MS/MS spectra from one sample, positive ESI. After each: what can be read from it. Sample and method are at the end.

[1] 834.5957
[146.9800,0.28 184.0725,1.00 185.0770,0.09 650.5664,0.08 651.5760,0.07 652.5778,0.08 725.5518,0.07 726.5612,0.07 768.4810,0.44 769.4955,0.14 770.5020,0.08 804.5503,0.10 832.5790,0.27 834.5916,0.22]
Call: Composition C48H85NO8P+; not identified further. This scan alone may not settle the call. Retention 14.1 min.

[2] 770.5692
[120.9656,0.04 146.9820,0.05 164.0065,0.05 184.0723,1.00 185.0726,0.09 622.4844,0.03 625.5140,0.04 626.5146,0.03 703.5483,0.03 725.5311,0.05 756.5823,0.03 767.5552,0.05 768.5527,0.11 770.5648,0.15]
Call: Likely formula C43H80NO8P ([M+H]+, ion C43H81NO8P+). Retention 15.5 min.

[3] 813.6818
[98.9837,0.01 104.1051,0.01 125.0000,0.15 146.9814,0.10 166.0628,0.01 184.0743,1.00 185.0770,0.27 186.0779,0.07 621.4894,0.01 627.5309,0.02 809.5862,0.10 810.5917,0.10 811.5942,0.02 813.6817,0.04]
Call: Likely formula C47H93N2O6P ([M+H]+, ion C47H94N2O6P+). Retention 15.7 min.

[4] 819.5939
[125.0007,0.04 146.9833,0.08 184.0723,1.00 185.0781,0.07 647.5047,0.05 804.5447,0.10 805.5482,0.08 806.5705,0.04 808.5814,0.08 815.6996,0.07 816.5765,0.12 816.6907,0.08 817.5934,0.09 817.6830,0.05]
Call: Likely the lipid SM 42:7;O3 (C47H83N2O7P, [M+H]+). This scan alone may not settle the call. Retention 15.7 min.
Annotated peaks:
  647.5047 C36H72O7P+

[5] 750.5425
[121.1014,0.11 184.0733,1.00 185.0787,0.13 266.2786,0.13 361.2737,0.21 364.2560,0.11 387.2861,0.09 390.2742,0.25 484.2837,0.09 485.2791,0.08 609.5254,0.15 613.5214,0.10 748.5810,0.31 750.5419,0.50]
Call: Tentative composition C43H77NO7P+. Retention 15.7 min.
Annotated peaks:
  750.5419 C43H77NO7P+ (precursor)
  613.5214 C40H69O4+
  609.5254 C41H69O3+
  484.2837 C25H43NO6P+
  390.2742 C20H41NO4P+
  387.2861 C25H39O3+
  361.2737 C23H37O3+
  121.1014 C9H13+

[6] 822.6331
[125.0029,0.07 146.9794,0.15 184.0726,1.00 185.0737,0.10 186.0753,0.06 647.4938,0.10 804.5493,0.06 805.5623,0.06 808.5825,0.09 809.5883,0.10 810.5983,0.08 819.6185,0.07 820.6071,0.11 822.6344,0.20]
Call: A weak lead: PC O-40:5, C48H88NO7P, [M+H]+. This scan alone may not settle the call. Retention 15.7 min.
Annotated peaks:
  822.6344 C48H89NO7P+ (precursor)
  647.4938 C36H72O7P+

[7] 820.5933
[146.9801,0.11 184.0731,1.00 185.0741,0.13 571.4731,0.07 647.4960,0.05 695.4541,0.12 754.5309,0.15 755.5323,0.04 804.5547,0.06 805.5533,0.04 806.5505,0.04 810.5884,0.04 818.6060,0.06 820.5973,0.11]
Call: Tentative composition C46H88KNO6P+. Another ion of the same compound would help confirm this. Retention 16.0 min.
Annotated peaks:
  820.5973 C46H88KNO6P+ (precursor)
  754.5309 C44H78KNO4P+

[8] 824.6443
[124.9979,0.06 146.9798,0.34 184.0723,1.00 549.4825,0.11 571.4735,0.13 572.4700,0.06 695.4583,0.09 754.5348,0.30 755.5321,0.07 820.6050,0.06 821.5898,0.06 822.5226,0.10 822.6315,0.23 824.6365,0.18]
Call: Tentative composition C48H91NO7P+. This scan alone may not settle the call. Retention 16.0 min.
Annotated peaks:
  571.4735 C37H63O4+

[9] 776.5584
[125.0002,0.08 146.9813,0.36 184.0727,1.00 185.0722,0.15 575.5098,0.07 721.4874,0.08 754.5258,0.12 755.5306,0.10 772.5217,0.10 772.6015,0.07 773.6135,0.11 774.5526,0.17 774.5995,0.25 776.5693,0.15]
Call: Tentative composition C45H79NO7P+. Retention 16.1 min.

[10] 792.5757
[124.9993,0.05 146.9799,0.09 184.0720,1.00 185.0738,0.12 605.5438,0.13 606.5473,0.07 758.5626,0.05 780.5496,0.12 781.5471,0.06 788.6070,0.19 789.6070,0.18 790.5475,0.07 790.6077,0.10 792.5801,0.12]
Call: Likely formula C42H82NO10P ([M+H]+, ion C42H83NO10P+). Retention 16.4 min.
Annotated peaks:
  792.5801 C42H83NO10P+ (precursor)
  606.5473 C38H72NO4+

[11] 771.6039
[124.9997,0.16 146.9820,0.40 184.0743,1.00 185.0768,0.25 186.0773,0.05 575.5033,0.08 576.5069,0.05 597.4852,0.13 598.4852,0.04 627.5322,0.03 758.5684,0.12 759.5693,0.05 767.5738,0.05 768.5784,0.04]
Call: A weak lead: SM 38:3;O3, C43H83N2O7P, [M+H]+. Retention 16.4 min.
Annotated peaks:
  576.5069 C33H71NO4P+

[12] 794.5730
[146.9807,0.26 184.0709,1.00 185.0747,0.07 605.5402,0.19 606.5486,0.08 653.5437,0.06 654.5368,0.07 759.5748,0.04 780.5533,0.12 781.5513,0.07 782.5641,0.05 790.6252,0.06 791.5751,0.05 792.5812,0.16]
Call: Tentative composition C45H81NO8P+. Retention 16.5 min.

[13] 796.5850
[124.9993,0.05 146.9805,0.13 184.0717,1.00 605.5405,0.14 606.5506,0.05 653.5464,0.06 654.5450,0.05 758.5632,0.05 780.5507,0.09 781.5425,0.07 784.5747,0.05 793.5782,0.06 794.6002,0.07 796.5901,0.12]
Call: Tentative composition C45H83NO8P+. Retention 16.5 min.
Annotated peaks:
  796.5901 C45H83NO8P+ (precursor)
  780.5507 C44H79NO8P+
  758.5632 C42H81NO8P+

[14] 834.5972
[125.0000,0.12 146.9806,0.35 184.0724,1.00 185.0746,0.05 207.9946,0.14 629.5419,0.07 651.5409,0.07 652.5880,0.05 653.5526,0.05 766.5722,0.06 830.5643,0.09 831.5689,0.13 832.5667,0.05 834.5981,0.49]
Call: Likely formula C48H84NO8P ([M+H]+, ion C48H85NO8P+). Retention 16.6 min.
Annotated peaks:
  834.5981 C48H85NO8P+ (precursor)
  766.5722 C44H81NO7P+
  653.5526 C43H73O4+

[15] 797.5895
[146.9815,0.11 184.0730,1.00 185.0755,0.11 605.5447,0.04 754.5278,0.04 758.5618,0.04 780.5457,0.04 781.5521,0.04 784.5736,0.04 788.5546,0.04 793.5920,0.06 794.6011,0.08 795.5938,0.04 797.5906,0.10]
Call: Tentative composition C45H83NO8P+. Retention 16.7 min.

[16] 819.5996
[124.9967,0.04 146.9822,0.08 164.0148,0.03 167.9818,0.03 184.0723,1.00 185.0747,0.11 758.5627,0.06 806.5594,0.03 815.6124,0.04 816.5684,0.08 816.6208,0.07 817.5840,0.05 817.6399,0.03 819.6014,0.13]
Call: Likely the lipid PC 36:2;O2 (C44H84NO10P, [M+H]+). The selected precursor is its M+1 isotope peak. Retention 16.8 min.

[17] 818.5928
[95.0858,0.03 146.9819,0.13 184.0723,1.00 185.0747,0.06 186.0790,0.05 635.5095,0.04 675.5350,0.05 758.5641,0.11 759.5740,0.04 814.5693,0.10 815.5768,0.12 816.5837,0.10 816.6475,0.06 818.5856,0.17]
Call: Likely formula C44H84NO10P ([M+H]+, ion C44H85NO10P+). This scan alone may not settle the call. Retention 16.8 min.
Annotated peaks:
  758.5641 C42H81NO8P+

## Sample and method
Source: Homo sapiens
Instrument: maXis
Run details: extract: ethyl acetate:methanol:water 2:2:1; material: lung tissue; clinical group: cystic fibrosis
Data set: Cystic Fibrosis Human lung tissue
